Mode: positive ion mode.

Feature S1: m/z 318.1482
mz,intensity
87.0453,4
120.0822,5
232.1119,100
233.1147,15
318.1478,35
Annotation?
Candidate ion formulas, none certain: C21H20NO2+ 0.69; C13H24N3O4S+ 0.18. The first would be C21H19NO2 as [M+H]+. RT 4.5 min.

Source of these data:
Source given for the study: food metagenome
Mass spectrometer: maXis
Study design: Grain, plant, animal-feed and complex food samples from the Global FoodOmics project were profiled by untargeted LC-MS/MS. The design is a survey of many different foods with no intervention.
Run details: method: C18 RP-UHPLC, positive mode LC-MS/MS, Bruker maXis Impact; extract: ethanol; food description: aztec chocolate dome; material: Milk_chocolate_candy_plain
Project: GFOP - Food - Plate22 grain complex
